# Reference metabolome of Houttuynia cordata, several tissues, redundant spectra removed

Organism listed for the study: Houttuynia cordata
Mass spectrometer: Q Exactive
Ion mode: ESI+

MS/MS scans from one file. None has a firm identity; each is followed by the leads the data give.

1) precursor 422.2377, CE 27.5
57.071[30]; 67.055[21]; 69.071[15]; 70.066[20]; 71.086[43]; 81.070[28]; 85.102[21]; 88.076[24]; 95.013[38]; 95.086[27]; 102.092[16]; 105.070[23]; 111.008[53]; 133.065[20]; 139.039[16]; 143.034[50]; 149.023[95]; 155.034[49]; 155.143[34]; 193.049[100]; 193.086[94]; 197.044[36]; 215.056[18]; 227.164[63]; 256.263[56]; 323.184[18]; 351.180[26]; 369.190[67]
Low-mass fragments fit 111.008 C5H3O3+, 105.070 C8H9+, 102.092 C5H12NO+, 95.086 C7H11+, 95.013 C5H3O2+, 88.076 C4H10NO+, 85.102 C6H13+, 81.070 C6H9+, 71.086 C5H11+, 70.066 C4H8N+, 69.071 C5H9+, 67.055 C5H7+. No confident formula. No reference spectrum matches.

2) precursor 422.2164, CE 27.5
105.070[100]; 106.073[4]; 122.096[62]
Best ion formula, uncertain: C22H32NO7+.
Fragment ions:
- 105.070 = C8H9+
- 122.096 = C8H12N+

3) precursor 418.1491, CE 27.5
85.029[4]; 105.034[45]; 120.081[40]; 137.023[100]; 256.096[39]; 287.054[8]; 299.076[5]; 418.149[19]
Best ion formula, uncertain: C21H24NO8+.
Fragment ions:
- 85.029 = C4H5O2+
- 105.034 = C7H5O+
- 120.081 = C8H10N+
- 137.023 = C7H5O3+
- 256.096 = C15H14NO3+ loss of C6H10O5
- 287.054 = C15H11O6+ loss of C6H13NO2
- 299.076 = C13H15O8+ loss of C8H9N
- 418.149 = C21H24NO8+ (precursor)

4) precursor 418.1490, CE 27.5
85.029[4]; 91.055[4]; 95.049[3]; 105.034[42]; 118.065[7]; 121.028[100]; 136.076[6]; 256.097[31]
Best ion formula, uncertain: C21H24NO8+.
Fragment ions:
- 105.034 = C7H5O+
- 118.065 = C8H8N+
- 121.028 = C7H5O2+
- 136.076 = C8H10NO+
- 256.097 = C15H14NO3+ loss of C6H10O5

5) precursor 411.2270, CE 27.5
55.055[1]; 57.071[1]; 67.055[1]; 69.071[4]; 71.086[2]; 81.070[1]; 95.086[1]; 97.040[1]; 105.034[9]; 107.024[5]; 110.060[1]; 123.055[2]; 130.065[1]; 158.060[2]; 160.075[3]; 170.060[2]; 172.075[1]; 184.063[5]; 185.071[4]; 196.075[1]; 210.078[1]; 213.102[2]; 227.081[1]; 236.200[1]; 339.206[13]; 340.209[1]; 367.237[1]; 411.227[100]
Precursor loses CO2 to 367.237. Formula candidates: C24H31N2O4+ (86% of fragment height). The first would be C24H30N2O4 as [M+H]+. Under C24H31N2O4+: fragment formulas: 367.237 C23H31N2O2+, 339.206 C21H27N2O2+, 236.200 C15H26NO+, 227.081 C13H11N2O2+, 213.102 C13H13N2O+, 196.075 C13H10NO+, 185.071 C11H9N2O+, 172.075 C11H10NO+, 170.060 C11H8NO+, 160.075 C10H10NO+, 158.060 C10H8NO+, 130.065 C9H8N+, 123.055 C6H7N2O+, 110.060 C6H8NO+, 107.024 C5H3N2O+, 105.034 C7H5O+, 97.040 C4H5N2O+, 95.086 C7H11+, 81.070 C6H9+, 71.086 C5H11+, 69.071 C5H9+, 67.055 C5H7+, 57.071 C4H9+, 55.055 C4H7+. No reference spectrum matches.

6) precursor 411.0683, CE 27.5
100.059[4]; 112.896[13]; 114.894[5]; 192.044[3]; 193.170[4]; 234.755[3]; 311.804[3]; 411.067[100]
Likely inorganic or metal-containing ion.

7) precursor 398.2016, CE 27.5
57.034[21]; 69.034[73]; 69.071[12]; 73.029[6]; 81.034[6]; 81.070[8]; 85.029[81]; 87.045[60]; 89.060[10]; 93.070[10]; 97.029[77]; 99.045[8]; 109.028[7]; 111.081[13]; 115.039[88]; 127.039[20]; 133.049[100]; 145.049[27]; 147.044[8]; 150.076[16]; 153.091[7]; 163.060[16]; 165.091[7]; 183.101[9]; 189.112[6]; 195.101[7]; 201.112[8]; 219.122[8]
Tentatively 3-Methyl-3-butenyl apiosyl-(1->6)-glucoside, C=C(C)CCOC1OC(COC2OCC(O)(CO)C2O)C(O)C(O)C1O or a related isomer (C16H28O10, [M+NH4]+).
Chance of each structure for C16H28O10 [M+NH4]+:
- 3-Methyl-3-butenyl apiosyl-(1->6)-glucoside, C=C(C)CCOC1OC(COC2OCC(O)(CO)C2O)C(O)C(O)C1O 0.10
- not listed 0.90
Fragment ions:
- 57.034 = C3H5O+
- 69.034 = C4H5O+
- 69.071 = C5H9+
- 73.029 = C3H5O2+
- 81.034 = C5H5O+
- 81.070 = C6H9+
- 85.029 = C4H5O2+
- 87.045 = C4H7O2+
- 89.060 = C4H9O2+
- 93.070 = C7H9+
- 97.029 = C5H5O2+
- 99.045 = C5H7O2+
- 109.028 = C6H5O2+
- 111.081 = C7H11O+
- 115.039 = C5H7O3+
- 127.039 = C6H7O3+
- 133.049 = C5H9O4+
- 145.049 = C6H9O4+
- 147.044 = C9H7O2+
- 150.076 = C5H12NO4+
- 153.091 = C9H13O2+
- 163.060 = C6H11O5+
- 165.091 = C10H13O2+
- 183.101 = C10H15O3+
- 189.112 = C9H17O4+
- 195.101 = C11H15O3+
- 201.112 = C10H17O4+ loss of C6H15NO6

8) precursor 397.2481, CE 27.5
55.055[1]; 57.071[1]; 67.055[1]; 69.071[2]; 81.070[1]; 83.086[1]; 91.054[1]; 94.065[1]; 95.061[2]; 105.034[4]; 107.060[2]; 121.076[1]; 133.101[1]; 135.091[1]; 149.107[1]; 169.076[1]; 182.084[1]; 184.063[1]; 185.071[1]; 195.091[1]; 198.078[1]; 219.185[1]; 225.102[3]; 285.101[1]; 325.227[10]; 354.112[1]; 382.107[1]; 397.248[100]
Best ion formula, uncertain: C24H33N2O3+.
Fragment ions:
- 55.055 = C4H7+
- 57.071 = C4H9+
- 67.055 = C5H7+
- 69.071 = C5H9+
- 81.070 = C6H9+
- 83.086 = C6H11+
- 91.054 = C7H7+
- 94.065 = C6H8N+
- 95.061 = C5H7N2+
- 105.034 = C7H5O+
- 107.060 = C6H7N2+
- 121.076 = C7H9N2+
- 133.101 = C10H13+
- 135.091 = C8H11N2+
- 149.107 = C9H13N2+
- 169.076 = C11H9N2+
- 185.071 = C11H9N2O+
- 195.091 = C13H11N2+
- 198.078 = C12H10N2O+•
- 219.185 = C14H23N2+ loss of C10H10O3
- 225.102 = C14H13N2O+ loss of C10H20O2
- 325.227 = C21H29N2O+ loss of C3H4O2
- 397.248 = C24H33N2O3+ (precursor)

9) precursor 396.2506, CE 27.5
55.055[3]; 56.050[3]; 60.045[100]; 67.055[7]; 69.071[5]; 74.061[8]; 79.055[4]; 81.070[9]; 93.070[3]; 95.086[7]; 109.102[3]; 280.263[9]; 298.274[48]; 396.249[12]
A weak lead: SPBP 18:1;O3, C18H38NO6P, [M+H]+.
Fragment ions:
- 60.045 = C2H6NO+
- 67.055 = C5H7+
- 69.071 = C5H9+
- 74.061 = C3H8NO+
- 79.055 = C6H7+
- 81.070 = C6H9+
- 95.086 = C7H11+
- 298.274 = C18H36NO2+ loss of H3PO4
- 396.249 = C18H39NO6P+ (precursor)

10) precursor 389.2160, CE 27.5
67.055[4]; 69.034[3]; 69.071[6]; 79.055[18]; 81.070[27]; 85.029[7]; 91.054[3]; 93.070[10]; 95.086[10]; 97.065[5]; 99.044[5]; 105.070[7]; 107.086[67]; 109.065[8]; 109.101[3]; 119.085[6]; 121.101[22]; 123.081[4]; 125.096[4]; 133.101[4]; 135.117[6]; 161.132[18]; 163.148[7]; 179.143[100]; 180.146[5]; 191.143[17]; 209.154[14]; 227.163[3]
Ion C19H33O8+, likely [M+H]+ of C19H32O8; structure open.
Chance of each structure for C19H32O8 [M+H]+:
- CC(=O)CCC1=C(C)C(OC2OC(CO)C(O)C(O)C2O)C(O)CC1(C)C 0.08
- CC(=O)CCC1=C(C)CC(O)CC1(C)COC1OC(CO)C(O)C(O)C1O 0.07
- CC(C=CC1C2(C)COC1(C)CC(O)C2)OC1OC(CO)C(O)C(O)C1O 0.04
- not listed 0.81
Fragment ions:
- 67.055 = C5H7+
- 69.071 = C5H9+
- 79.055 = C6H7+
- 81.070 = C6H9+
- 85.029 = C4H5O2+
- 93.070 = C7H9+
- 95.086 = C7H11+
- 97.065 = C6H9O+
- 99.044 = C5H7O2+
- 105.070 = C8H9+
- 107.086 = C8H11+
- 109.065 = C7H9O+
- 119.085 = C9H11+
- 121.101 = C9H13+
- 123.081 = C8H11O+
- 125.096 = C8H13O+
- 133.101 = C10H13+
- 135.117 = C10H15+
- 161.132 = C12H17+
- 163.148 = C12H19+
- 179.143 = C12H19O+
- 191.143 = C13H19O+ loss of C6H14O7
- 209.154 = C13H21O2+ loss of C6H12O6

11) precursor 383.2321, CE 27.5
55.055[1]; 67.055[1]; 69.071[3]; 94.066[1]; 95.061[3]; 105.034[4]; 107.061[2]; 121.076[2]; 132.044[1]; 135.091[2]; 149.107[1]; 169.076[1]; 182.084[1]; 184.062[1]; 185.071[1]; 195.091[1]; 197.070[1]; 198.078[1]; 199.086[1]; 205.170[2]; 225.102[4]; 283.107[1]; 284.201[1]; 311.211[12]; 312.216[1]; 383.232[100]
Best ion formula, uncertain: C23H31N2O3+.
Fragment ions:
- 55.055 = C4H7+
- 67.055 = C5H7+
- 69.071 = C5H9+
- 94.066 = C6H8N+
- 95.061 = C5H7N2+
- 105.034 = C7H5O+
- 107.061 = C6H7N2+
- 121.076 = C7H9N2+
- 132.044 = C8H6NO+
- 135.091 = C8H11N2+
- 149.107 = C9H13N2+
- 169.076 = C11H9N2+
- 185.071 = C11H9N2O+ loss of C12H22O2
- 195.091 = C13H11N2+ loss of C10H20O3
- 199.086 = C12H11N2O+ loss of C11H20O2
- 205.170 = C13H21N2+ loss of C10H10O3
- 225.102 = C14H13N2O+ loss of C9H18O2
- 284.201 = C19H26NO+ loss of C4H5NO2
- 311.211 = C20H27N2O+ loss of C3H4O2
- 383.232 = C23H31N2O3+ (precursor)

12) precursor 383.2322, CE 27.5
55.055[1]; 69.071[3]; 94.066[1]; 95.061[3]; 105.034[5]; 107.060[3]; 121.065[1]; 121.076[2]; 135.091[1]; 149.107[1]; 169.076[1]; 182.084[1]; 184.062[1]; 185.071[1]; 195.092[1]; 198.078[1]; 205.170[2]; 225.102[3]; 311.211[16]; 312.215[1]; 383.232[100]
Best ion formula, uncertain: C23H31N2O3+.
Fragment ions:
- 69.071 = C5H9+
- 94.066 = C6H8N+
- 95.061 = C5H7N2+
- 105.034 = C7H5O+
- 107.060 = C6H7N2+
- 121.065 = C8H9O+
- 121.076 = C7H9N2+
- 135.091 = C8H11N2+
- 149.107 = C9H13N2+
- 169.076 = C11H9N2+
- 185.071 = C11H9N2O+ loss of C12H22O2
- 195.092 = C13H11N2+ loss of C10H20O3
- 205.170 = C13H21N2+ loss of C10H10O3
- 225.102 = C14H13N2O+ loss of C9H18O2
- 311.211 = C20H27N2O+ loss of C3H4O2
- 383.232 = C23H31N2O3+ (precursor)

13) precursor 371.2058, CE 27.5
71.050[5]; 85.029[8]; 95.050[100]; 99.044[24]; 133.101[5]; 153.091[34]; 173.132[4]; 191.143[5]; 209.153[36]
Ion C19H31O7+, likely [M+H]+ of C19H30O7; structure open.
Fragment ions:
- 71.050 = C4H7O+
- 85.029 = C4H5O2+
- 95.050 = C6H7O+
- 99.044 = C5H7O2+
- 133.101 = C10H13+
- 153.091 = C9H13O2+
- 173.132 = C13H17+ loss of C6H14O7
- 191.143 = C13H19O+ loss of C6H12O6
- 209.153 = C13H21O2+ loss of C6H10O5

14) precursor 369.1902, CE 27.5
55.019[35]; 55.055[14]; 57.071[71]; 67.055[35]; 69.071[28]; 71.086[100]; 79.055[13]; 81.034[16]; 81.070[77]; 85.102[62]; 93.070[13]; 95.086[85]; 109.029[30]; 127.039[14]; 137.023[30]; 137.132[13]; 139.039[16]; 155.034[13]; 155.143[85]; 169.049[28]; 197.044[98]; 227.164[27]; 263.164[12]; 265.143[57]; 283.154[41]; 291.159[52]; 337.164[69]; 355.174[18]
Ion C19H29O7+, likely [M+H]+ of C19H28O7; structure open.
Fragment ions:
- 55.019 = C3H3O+
- 55.055 = C4H7+
- 57.071 = C4H9+
- 67.055 = C5H7+
- 69.071 = C5H9+
- 71.086 = C5H11+
- 79.055 = C6H7+
- 81.034 = C5H5O+
- 81.070 = C6H9+
- 85.102 = C6H13+
- 93.070 = C7H9+
- 95.086 = C7H11+
- 109.029 = C6H5O2+
- 127.039 = C6H7O3+
- 137.023 = C7H5O3+
- 137.132 = C10H17+
- 139.039 = C7H7O3+
- 155.034 = C7H7O4+
- 155.143 = C10H19O+
- 169.049 = C8H9O4+
- 197.044 = C9H9O5+ loss of C10H20O2
- 227.164 = C13H23O3+ loss of C6H6O4
- 263.164 = C16H23O3+ loss of C3H6O4
- 265.143 = C15H21O4+ loss of C4H8O3
- 283.154 = C15H23O5+ loss of C4H6O2
- 291.159 = C17H23O4+ loss of C2H6O3
- 337.164 = C18H25O6+ loss of CH4O
- 355.174 = C18H27O7+ loss of CH2

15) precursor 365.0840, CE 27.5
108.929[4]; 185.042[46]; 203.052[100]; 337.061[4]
Formula candidates: C15H18NaO9+ (70% of fragment height); C21H17O4S+ (70% of fragment height). The first would be C15H18O9 as [M+Na]+. Under C15H18NaO9+: peaks explained: 203.052 C6H12NaO6+, 185.042 C6H10NaO5+. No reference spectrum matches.

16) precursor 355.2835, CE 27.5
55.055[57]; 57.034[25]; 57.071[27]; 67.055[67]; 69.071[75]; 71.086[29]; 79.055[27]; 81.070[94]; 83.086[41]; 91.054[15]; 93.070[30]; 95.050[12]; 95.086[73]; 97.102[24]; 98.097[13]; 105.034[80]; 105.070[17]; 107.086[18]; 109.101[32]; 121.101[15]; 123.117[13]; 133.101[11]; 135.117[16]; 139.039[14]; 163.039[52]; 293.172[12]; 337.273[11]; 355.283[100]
Ion C21H39O4+, likely [M+H]+ of C21H38O4; structure open.
Fragment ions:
- 55.055 = C4H7+
- 57.034 = C3H5O+
- 57.071 = C4H9+
- 67.055 = C5H7+
- 69.071 = C5H9+
- 71.086 = C5H11+
- 79.055 = C6H7+
- 81.070 = C6H9+
- 83.086 = C6H11+
- 91.054 = C7H7+
- 93.070 = C7H9+
- 95.050 = C6H7O+
- 95.086 = C7H11+
- 97.102 = C7H13+
- 105.034 = C7H5O+
- 105.070 = C8H9+
- 107.086 = C8H11+
- 109.101 = C8H13+
- 121.101 = C9H13+
- 123.117 = C9H15+
- 133.101 = C10H13+
- 135.117 = C10H15+
- 139.039 = C7H7O3+
- 337.273 = C21H37O3+ loss of H2O
- 355.283 = C21H39O4+ (precursor)

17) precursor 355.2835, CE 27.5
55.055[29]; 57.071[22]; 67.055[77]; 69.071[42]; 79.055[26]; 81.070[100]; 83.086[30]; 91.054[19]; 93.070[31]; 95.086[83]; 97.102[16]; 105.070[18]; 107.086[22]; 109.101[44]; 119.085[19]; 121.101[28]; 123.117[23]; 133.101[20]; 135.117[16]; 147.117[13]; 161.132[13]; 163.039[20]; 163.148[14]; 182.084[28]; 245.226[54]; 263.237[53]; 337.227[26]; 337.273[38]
Ion C21H39O4+, likely [M+H]+ of C21H38O4; structure open.
Fragment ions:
- 55.055 = C4H7+
- 57.071 = C4H9+
- 67.055 = C5H7+
- 69.071 = C5H9+
- 79.055 = C6H7+
- 81.070 = C6H9+
- 83.086 = C6H11+
- 91.054 = C7H7+
- 93.070 = C7H9+
- 95.086 = C7H11+
- 97.102 = C7H13+
- 105.070 = C8H9+
- 107.086 = C8H11+
- 109.101 = C8H13+
- 119.085 = C9H11+
- 121.101 = C9H13+
- 123.117 = C9H15+
- 133.101 = C10H13+
- 135.117 = C10H15+
- 147.117 = C11H15+
- 161.132 = C12H17+ loss of C9H22O4
- 163.148 = C12H19+ loss of C9H20O4
- 245.226 = C18H29+ loss of C3H10O4
- 263.237 = C18H31O+ loss of C3H8O3
- 337.273 = C21H37O3+ loss of H2O

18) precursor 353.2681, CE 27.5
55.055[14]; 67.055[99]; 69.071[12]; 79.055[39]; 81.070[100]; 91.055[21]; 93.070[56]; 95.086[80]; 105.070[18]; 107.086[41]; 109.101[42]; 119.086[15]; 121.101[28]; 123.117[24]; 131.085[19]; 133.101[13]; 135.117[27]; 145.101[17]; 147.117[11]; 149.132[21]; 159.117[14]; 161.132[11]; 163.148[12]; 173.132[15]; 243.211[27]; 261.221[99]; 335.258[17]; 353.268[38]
A weak lead: MG 18:3, C21H36O4, [M+H]+.
Fragment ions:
- 55.055 = C4H7+
- 67.055 = C5H7+
- 69.071 = C5H9+
- 79.055 = C6H7+
- 81.070 = C6H9+
- 91.055 = C7H7+
- 93.070 = C7H9+
- 95.086 = C7H11+
- 105.070 = C8H9+
- 107.086 = C8H11+
- 109.101 = C8H13+
- 119.086 = C9H11+
- 121.101 = C9H13+
- 123.117 = C9H15+
- 131.085 = C10H11+
- 133.101 = C10H13+
- 135.117 = C10H15+
- 145.101 = C11H13+
- 147.117 = C11H15+
- 149.132 = C11H17+
- 159.117 = C12H15+ loss of C9H22O4
- 161.132 = C12H17+ loss of C9H20O4
- 163.148 = C12H19+ loss of C9H18O4
- 173.132 = C13H17+ loss of C8H20O4
- 243.211 = C18H27+ loss of C3H10O4
- 261.221 = C18H29O+ loss of C3H8O3
- 335.258 = C21H35O3+ loss of H2O
- 353.268 = C21H37O4+ (precursor)

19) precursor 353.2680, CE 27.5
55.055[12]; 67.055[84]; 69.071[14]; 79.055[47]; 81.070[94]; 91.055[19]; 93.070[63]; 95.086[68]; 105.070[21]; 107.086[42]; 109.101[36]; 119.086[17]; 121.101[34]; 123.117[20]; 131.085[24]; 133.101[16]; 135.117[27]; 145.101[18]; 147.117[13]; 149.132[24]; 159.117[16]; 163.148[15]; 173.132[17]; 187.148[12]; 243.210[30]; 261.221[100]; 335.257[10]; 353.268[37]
A weak lead: MG 18:3, C21H36O4, [M+H]+.
Fragment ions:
- 55.055 = C4H7+
- 67.055 = C5H7+
- 69.071 = C5H9+
- 79.055 = C6H7+
- 81.070 = C6H9+
- 91.055 = C7H7+
- 93.070 = C7H9+
- 95.086 = C7H11+
- 105.070 = C8H9+
- 107.086 = C8H11+
- 109.101 = C8H13+
- 119.086 = C9H11+
- 121.101 = C9H13+
- 123.117 = C9H15+
- 131.085 = C10H11+
- 133.101 = C10H13+
- 135.117 = C10H15+
- 145.101 = C11H13+
- 147.117 = C11H15+
- 149.132 = C11H17+
- 159.117 = C12H15+ loss of C9H22O4
- 163.148 = C12H19+ loss of C9H18O4
- 173.132 = C13H17+ loss of C8H20O4
- 187.148 = C14H19+ loss of C7H18O4
- 243.210 = C18H27+ loss of C3H10O4
- 261.221 = C18H29O+ loss of C3H8O3
- 353.268 = C21H37O4+ (precursor)
